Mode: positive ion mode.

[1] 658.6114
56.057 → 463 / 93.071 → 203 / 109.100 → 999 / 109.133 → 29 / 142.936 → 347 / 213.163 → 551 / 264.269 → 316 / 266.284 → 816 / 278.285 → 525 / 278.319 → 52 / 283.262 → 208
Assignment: Tentatively the lipid Cer 43:4;O2 (C43H79NO3, [M+H]+). RT = 11.0 min.
Peak assignments: 283.262 = C18H35O2+; 278.285 = C19H36N+; 266.284 = C18H36N+; 264.269 = C18H34N+; 213.163 = C16H21+; 109.100 = C8H13+

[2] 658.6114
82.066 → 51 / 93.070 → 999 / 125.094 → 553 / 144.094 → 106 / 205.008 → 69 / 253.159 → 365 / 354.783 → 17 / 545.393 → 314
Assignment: Ion formula probably C43H80NO3+. This scan alone may not settle the call. RT = 11.1 min.
Peak assignments: 253.159 = C18H21O+; 93.070 = C7H9+; 82.066 = C5H8N+

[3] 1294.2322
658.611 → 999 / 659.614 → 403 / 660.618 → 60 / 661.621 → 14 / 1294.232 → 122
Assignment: Ion formula probably C82H162N2NaO6+. Some main peaks are unassigned, so the spectrum may be mixed. RT = 11.0 min

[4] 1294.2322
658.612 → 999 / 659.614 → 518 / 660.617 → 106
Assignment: Ion formula probably C82H162N2NaO6+. Some main peaks are unassigned, so the spectrum may be mixed. RT = 11.0 min

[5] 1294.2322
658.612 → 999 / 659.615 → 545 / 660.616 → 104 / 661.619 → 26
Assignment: Ion formula probably C82H162N2NaO6+. Some main peaks are unassigned, so the spectrum may be mixed. RT = 10.9 min

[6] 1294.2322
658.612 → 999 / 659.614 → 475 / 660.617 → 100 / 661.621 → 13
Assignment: Ion formula probably C82H162N2NaO6+. Some main peaks are unassigned, so the spectrum may be mixed. RT = 11.0 min

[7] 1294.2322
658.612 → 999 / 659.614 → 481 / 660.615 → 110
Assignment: Ion formula probably C82H162N2NaO6+. Some main peaks are unassigned, so the spectrum may be mixed. RT = 10.8 min

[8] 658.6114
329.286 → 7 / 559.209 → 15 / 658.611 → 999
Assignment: Ion formula probably C43H80NO3+. This scan alone may not settle the call. RT = 11.1 min

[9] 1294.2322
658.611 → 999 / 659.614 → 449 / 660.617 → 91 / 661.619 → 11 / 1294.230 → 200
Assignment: Ion formula probably C82H162N2NaO6+. Some main peaks are unassigned, so the spectrum may be mixed. RT = 10.8 min

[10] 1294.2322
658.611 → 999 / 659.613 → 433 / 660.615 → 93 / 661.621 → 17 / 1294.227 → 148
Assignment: Ion formula probably C82H162N2NaO6+. Some main peaks are unassigned, so the spectrum may be mixed. RT = 11.1 min

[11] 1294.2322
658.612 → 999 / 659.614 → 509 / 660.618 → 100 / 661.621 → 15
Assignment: Ion formula probably C82H162N2NaO6+. Some main peaks are unassigned, so the spectrum may be mixed. RT = 10.9 min

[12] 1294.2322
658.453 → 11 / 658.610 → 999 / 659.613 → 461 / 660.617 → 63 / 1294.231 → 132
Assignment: Ion formula probably C82H162N2NaO6+. Some main peaks are unassigned, so the spectrum may be mixed. RT = 11.0 min

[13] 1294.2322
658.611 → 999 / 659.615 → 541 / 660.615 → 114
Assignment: Ion formula probably C82H162N2NaO6+. Some main peaks are unassigned, so the spectrum may be mixed. RT = 10.8 min

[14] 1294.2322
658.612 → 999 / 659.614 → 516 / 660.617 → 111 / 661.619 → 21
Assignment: Ion formula probably C82H162N2NaO6+. Some main peaks are unassigned, so the spectrum may be mixed. RT = 10.9 min

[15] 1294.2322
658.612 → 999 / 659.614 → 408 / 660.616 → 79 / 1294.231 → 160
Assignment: Ion formula probably C82H162N2NaO6+. Some main peaks are unassigned, so the spectrum may be mixed. RT = 10.8 min

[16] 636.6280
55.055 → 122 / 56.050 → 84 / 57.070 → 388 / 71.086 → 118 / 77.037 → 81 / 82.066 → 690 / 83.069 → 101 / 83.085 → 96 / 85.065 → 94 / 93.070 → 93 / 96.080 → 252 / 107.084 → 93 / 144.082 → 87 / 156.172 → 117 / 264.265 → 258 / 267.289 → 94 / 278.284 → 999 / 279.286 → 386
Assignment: Probably Cer 41:1;O2, C41H81NO3, as [M+H]+. RT = 11.1 min.
Peak assignments: 278.284 = C19H36N+; 96.080 = C6H10N+; 93.070 = C7H9+; 85.065 = C5H9O+; 83.085 = C6H11+; 82.066 = C5H8N+; 71.086 = C5H11+; 57.070 = C4H9+; 56.050 = C3H6N+; 55.055 = C4H7+

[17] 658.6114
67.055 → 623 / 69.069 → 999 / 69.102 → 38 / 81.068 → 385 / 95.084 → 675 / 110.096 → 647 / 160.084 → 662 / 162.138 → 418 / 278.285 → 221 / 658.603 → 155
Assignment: Low-mass fragments fit 110.096 C7H12N+, 69.069 C5H9+, 67.055 C5H7+. No confident formula. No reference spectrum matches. RT = 11.0 min

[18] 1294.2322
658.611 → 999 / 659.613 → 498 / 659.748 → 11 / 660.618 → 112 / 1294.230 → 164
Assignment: Ion formula probably C82H162N2NaO6+. Some main peaks are unassigned, so the spectrum may be mixed. RT = 11.0 min

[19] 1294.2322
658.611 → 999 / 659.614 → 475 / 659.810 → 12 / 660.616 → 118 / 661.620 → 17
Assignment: Ion formula probably C82H162N2NaO6+. Some main peaks are unassigned, so the spectrum may be mixed. RT = 11.0 min

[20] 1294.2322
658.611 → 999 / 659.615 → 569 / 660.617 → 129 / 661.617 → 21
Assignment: Ion formula probably C82H162N2NaO6+. Some main peaks are unassigned, so the spectrum may be mixed. RT = 10.8 min

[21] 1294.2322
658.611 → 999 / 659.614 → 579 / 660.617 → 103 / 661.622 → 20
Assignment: Ion formula probably C82H162N2NaO6+. Some main peaks are unassigned, so the spectrum may be mixed. RT = 10.9 min

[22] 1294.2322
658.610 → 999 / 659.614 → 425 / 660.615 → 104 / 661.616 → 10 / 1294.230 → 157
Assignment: Ion formula probably C82H162N2NaO6+. Some main peaks are unassigned, so the spectrum may be mixed. RT = 11.0 min

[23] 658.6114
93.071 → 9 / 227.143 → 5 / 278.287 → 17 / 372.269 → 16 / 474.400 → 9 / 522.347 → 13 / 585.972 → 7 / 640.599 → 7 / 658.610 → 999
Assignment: Ion formula probably C43H80NO3+. This scan alone may not settle the call. RT = 11.0 min

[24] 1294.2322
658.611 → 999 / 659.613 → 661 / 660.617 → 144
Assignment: Ion formula probably C82H162N2NaO6+. Some main peaks are unassigned, so the spectrum may be mixed. RT = 11.0 min

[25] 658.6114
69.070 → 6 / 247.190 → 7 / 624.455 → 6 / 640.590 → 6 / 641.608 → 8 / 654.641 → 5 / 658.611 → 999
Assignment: Ion formula probably C43H80NO3+. This scan alone may not settle the call. RT = 11.1 min

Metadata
Organism or sample type: Tunicata
MS platform: 6545 Q-TOF LC/MS
Preparation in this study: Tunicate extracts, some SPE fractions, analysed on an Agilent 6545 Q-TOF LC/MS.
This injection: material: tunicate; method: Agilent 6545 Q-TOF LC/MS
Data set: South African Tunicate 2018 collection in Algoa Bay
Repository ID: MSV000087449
